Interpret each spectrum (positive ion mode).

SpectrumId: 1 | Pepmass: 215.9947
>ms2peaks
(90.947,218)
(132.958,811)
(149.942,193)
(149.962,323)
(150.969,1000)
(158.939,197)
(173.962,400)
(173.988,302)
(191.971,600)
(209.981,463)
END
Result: Likely inorganic or metal-containing ion. Retention 900 s.

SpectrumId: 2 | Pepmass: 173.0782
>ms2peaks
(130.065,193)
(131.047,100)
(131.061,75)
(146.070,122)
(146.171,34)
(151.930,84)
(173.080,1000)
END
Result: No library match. Formula: undetermined. Retention 777 s.

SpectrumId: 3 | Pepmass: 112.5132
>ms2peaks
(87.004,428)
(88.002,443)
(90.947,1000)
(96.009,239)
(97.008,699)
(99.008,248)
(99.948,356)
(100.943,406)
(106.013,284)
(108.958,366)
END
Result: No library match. Formula: undetermined. Retention 900 s.

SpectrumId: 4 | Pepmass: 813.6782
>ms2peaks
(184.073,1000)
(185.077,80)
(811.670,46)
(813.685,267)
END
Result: A weak lead: SM 42:3;O2, C47H91N2O6P, [M+H]+. The selected precursor is its M+2 isotope peak. Retention 656 s.

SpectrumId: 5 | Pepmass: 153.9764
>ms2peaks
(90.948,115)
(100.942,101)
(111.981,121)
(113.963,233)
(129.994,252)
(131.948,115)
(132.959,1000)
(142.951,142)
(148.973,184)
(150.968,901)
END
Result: Likely inorganic or metal-containing ion. Retention 901 s.

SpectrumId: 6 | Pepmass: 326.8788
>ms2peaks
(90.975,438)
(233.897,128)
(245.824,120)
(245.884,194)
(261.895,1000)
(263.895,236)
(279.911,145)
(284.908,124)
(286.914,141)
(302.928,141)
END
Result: Likely inorganic or metal-containing ion. Retention 785 s.

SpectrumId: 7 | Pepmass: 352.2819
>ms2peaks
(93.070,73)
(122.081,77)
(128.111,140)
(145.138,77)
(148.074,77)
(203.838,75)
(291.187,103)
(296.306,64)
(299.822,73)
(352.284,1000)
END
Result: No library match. Formula: undetermined. Low-mass fragments fit 122.081 C4H12NO3+, 93.070 C7H9+. Retention 487 s.

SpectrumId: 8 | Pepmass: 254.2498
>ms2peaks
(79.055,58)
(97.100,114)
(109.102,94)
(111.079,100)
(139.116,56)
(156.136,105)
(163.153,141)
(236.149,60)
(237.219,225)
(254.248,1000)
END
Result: The ion is C16H32NO+. A better scan would help confirm this. Retention 515 s.

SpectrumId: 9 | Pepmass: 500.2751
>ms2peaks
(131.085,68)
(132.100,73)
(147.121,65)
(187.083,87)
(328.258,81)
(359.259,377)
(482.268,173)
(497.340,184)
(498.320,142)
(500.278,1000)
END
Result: Tentative composition C25H43NO7P+. A better scan would help confirm this. Retention 412 s.

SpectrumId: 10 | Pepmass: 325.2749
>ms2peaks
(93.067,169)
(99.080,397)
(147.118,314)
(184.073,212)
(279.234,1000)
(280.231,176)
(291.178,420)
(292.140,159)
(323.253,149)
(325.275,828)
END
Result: The ion is C20H37O3+. A better scan would help confirm this. Retention 507 s.

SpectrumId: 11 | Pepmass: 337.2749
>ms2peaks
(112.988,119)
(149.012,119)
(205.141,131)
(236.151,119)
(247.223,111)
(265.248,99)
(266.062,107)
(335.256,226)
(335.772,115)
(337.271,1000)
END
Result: Tentative composition C21H37O3+. Retention 613 s.

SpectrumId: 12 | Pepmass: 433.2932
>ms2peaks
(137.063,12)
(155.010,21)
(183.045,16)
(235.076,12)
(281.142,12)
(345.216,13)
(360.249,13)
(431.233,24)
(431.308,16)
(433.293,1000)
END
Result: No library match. Formula: undetermined. Retention 629 s.

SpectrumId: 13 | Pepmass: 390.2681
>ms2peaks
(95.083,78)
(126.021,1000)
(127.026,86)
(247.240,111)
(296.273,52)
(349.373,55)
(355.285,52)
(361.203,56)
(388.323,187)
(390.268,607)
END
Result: A weak lead: FA 18:1 amide of taurine, C20H39NO4S, [M+H]+. Retention 491 s.
Assigned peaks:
  390.268 C20H40NO4S+ (precursor)
  126.021 C2H8NO3S+

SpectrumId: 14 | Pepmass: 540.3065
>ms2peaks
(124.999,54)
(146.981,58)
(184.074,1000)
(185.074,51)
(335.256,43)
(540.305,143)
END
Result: Tentative composition C26H48NNaO7P+. Retention 403 s.
Assigned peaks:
  540.305 C26H48NNaO7P+ (precursor)
  335.256 C19H36NaO3+
  146.981 C2H5NaO4P+

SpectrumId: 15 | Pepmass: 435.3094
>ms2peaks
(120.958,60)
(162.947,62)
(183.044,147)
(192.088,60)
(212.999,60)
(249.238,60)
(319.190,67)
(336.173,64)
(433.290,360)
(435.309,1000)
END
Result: Tentative composition C24H44NaO5+. Retention 628 s.

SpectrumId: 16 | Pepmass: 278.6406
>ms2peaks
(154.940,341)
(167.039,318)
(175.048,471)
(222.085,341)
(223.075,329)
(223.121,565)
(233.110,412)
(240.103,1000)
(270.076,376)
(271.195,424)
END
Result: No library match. Formula: undetermined. Retention 402 s.

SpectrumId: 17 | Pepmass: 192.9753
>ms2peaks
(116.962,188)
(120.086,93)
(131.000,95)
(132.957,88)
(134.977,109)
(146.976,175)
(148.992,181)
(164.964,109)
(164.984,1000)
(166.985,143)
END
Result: Likely inorganic or metal-containing ion. Retention 899 s.

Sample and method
Organism or sample type: Mus musculus
Acquired on: maXis
Preparation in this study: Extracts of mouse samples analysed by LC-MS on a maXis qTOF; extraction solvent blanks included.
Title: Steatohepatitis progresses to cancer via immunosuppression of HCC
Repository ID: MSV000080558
